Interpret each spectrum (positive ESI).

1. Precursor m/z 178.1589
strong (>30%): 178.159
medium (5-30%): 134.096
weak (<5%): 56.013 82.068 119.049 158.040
C12H20N+; most likely C12H19N as [M+H]+. No structure assigned. RT 11.7 min.

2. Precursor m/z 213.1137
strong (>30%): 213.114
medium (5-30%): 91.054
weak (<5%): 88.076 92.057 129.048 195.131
C12H13N4+; most likely C12H12N4 as [M+H]+. No structure assigned. A better scan would help confirm this. Estimated probability 0.78. RT 11.8 min.
Assigned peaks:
- 91.054: C7H7+ loss of C5H6N4
- 213.114: precursor

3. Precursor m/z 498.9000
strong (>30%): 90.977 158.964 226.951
Reads as salt cluster ion (C7H3O10F6Na6+). Estimated probability 0.96. RT 11.8 min.

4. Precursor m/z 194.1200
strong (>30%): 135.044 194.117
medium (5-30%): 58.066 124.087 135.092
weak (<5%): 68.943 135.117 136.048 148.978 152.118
C11H16NO2+; most likely C11H15NO2 as [M+H]+. No structure assigned. Estimated probability 0.85. RT 11.8 min.
Assigned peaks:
- 58.066: C3H8N+ loss of C8H8O2
- 135.044: C8H7O2+ loss of C3H9N
- 135.117: C10H15+ loss of CHNO2
- 194.117: precursor

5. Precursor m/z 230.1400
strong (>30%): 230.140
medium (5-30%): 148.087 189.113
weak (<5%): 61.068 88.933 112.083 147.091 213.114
Best ion formula, uncertain: C12H16N5+. Estimated probability 0.85. RT 11.8 min.
Assigned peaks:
- 147.091: C9H11N2+ loss of C3H5N3
- 148.087: C8H10N3+ loss of C4H6N2
- 189.113: C10H13N4+ loss of C2H3N
- 213.114: C12H13N4+ loss of NH3
- 230.140: precursor

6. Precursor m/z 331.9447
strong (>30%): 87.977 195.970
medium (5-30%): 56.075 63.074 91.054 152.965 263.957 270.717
Reads as inorganic or metal-containing ion. Estimated probability 0.80. RT 11.8 min.

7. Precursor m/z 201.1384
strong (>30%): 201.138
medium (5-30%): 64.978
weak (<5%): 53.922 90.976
Best ion formula, uncertain: C13H17N2+. A better scan would help confirm this. RT 11.8 min.

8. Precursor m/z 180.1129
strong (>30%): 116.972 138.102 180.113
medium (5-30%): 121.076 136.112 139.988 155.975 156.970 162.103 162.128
Best ion formula, uncertain: C9H14N3O+. RT 11.8 min.

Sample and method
Organism: Rattus
Instrument: Q Exactive
Preparation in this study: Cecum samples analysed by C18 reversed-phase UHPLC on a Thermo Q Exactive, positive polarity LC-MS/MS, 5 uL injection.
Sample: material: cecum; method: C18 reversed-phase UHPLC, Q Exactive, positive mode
Project: SEED - Rat Cecum
